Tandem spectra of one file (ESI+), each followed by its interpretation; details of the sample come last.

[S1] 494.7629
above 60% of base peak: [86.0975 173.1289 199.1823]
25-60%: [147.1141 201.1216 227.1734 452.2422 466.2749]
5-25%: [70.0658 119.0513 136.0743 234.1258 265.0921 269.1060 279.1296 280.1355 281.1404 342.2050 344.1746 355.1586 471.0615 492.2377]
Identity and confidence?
No confident match or formula. Retention time: 3.0 min.

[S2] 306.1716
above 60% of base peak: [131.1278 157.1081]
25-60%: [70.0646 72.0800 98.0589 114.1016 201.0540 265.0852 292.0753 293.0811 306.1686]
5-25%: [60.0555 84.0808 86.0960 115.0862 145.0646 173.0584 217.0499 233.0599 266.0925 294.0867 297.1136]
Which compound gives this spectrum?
Fragments with one fitting formula: 157.1081 C6H13N4O+, 114.1016 C5H12N3+, 86.0960 C5H12N+, 84.0808 C5H10N+, 72.0800 C4H10N+, 70.0646 C4H8N+. Retention time: 3.1 min.

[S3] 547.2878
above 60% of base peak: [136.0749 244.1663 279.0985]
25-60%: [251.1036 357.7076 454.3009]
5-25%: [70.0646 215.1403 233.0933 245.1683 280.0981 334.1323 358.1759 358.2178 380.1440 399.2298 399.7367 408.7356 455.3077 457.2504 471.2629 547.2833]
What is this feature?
Fragments with one fitting formula: 136.0749 C8H10NO+, 70.0646 C4H8N+. Retention time: 3.2 min.

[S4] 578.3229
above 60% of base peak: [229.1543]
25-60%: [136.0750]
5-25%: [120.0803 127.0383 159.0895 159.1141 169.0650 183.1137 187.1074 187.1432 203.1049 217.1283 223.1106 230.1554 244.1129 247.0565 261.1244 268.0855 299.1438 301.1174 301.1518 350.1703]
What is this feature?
Fragments with one fitting formula: 136.0750 C8H10NO+, 127.0383 C6H7O3+, 120.0803 C8H10N+. Retention time: 3.3 min.

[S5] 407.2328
above 60% of base peak: [120.0805 [C8H10N+]]
5-25%: [70.0652 [C4H8N+] 84.0433 [C4H6NO+] 86.0951 [C5H12N+] 102.0527 121.0840 144.0807 [C10H10N+] 149.0606 166.0824 [C4H12N3O4+] 170.8335 180.0990 196.1441 [C10H18N3O+] 197.1261 204.1049 214.1517 229.0402 231.1139 249.1235 265.1426 [C15H21O4+] 293.0882]
below 5%: [132.1010 [C6H14NO2+] 186.0934]
Identity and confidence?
Likely formula C20H30N4O5 ([M+H]+, ion C20H31N4O5+). Retention time: 3.3 min.

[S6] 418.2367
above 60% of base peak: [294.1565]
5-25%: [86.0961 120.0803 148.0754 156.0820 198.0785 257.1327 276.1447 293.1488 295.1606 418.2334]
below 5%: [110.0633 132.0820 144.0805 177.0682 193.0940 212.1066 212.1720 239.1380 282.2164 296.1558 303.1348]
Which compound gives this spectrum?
Fragments with one fitting formula: 120.0803 C8H10N+, 86.0961 C5H12N+. Retention time: 3.4 min.

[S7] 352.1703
above 60% of base peak: [159.0911 [C10H11N2+]]
25-60%: [120.0810 [C8H10N+] 130.0651 [C9H8N+] 132.0799 [C9H10N+]]
5-25%: [84.0816 108.0795 [C7H10N+] 110.0703 [C5H8N3+] 123.0440 [C7H7O2+] 124.0739 142.0650 [C10H8N+] 143.0704 [C7H11O3+] 144.0785 146.0596 [C9H8NO+] 160.0925 165.0708 170.0594 [C11H8NO+] 171.0652 177.0982 183.0594 187.0880 228.0633 265.9430]
What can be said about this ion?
[M+H]+ of C20H21N3O3; probably Trp-Phe, NC(Cc1c[nH]c2ccccc12)C(=O)NC(Cc1ccccc1)C(=O)O or a near isomer. Likely class: Carboxylic acids and derivatives. Retention time: 3.5 min.
Possible structures for C20H21N3O3 [M+H]+ (probability): 0.85 Trp-Phe, NC(Cc1c[nH]c2ccccc12)C(=O)NC(Cc1ccccc1)C(=O)O | 0.03 H-phe-trp-oh, NC(Cc1ccccc1)C(=O)NC(Cc1c[nH]c2ccccc12)C(=O)O | 0.12 other

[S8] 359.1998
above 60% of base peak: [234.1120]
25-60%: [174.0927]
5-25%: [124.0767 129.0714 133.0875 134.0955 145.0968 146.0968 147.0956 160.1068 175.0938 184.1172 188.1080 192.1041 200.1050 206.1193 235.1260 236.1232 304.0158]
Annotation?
Fragments with one fitting formula: 145.0968 C6H13N2O2+, 134.0955 C9H12N+. Retention time: 4.2 min.

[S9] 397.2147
above 60% of base peak: [272.1279 [C16H18NO3+]]
5-25%: [99.0470 124.0768 147.1127 [C6H15N2O2+] 166.0896 204.0629 211.0289 212.1111 213.1096 226.1210 [C15H16NO+] 257.1016 273.1366 273.1735 291.1220 311.1270 [C19H19O4+ (C4H10N2 lost)] 311.9396 328.1683]
Annotation?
Ion formula probably C23H29N2O4+. This scan alone may not settle the call. Retention time: 4.4 min.

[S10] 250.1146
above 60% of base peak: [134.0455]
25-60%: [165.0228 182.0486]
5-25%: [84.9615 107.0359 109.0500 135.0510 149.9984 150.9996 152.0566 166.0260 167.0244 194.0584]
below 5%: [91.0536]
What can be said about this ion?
Mass differences fit C5H8 to 182.0486. Retention time: 4.5 min.

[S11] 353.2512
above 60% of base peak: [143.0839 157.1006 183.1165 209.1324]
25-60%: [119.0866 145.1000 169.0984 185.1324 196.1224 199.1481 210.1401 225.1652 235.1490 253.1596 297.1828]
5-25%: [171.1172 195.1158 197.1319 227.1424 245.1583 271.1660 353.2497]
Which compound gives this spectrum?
The ion is C24H33O2+. Retention time: 4.9 min.

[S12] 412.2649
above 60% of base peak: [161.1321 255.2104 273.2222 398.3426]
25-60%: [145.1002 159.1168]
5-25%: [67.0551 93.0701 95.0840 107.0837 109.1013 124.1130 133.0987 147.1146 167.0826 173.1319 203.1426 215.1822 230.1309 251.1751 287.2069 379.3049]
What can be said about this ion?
Fragments with one fitting formula: 173.1319 C13H17+, 161.1321 C12H17+, 145.1002 C11H13+. Retention time: 5.0 min.

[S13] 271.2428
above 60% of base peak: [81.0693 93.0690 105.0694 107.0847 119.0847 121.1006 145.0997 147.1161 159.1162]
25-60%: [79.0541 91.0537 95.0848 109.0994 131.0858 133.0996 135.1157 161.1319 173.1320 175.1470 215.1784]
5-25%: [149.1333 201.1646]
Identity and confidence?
Fragments with one fitting formula: 173.1320 C13H17+, 161.1319 C12H17+, 159.1162 C12H15+, 147.1161 C11H15+, 121.1006 C9H13+, 119.0847 C9H11+, 107.0847 C8H11+, 105.0694 C8H9+, 95.0848 C7H11+, 93.0690 C7H9+, 91.0537 C7H7+, 81.0693 C6H9+, 79.0541 C6H7+. Retention time: 6.6 min.

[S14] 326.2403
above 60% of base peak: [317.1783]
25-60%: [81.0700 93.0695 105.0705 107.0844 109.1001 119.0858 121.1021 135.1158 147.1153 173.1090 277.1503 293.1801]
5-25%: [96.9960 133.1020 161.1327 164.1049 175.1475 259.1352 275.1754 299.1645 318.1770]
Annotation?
Fragments with one fitting formula: 93.0695 C7H9+. Retention time: 6.7 min.

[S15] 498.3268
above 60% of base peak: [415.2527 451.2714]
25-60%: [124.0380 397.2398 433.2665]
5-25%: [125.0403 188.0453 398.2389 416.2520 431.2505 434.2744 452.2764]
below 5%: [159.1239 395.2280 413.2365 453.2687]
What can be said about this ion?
Likely formula C30H43NO5 ([M+H]+, ion C30H44NO5+). Retention time: 7.0 min.

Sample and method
Sample origin: Homo sapiens
Instrument: maXis
Preparation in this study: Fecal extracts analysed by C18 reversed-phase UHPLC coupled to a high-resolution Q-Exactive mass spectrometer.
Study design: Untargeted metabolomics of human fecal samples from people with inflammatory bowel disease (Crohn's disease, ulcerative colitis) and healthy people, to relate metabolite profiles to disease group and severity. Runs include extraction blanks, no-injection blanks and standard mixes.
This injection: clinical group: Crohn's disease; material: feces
Project: IBD Severity Part 2 Human Samples
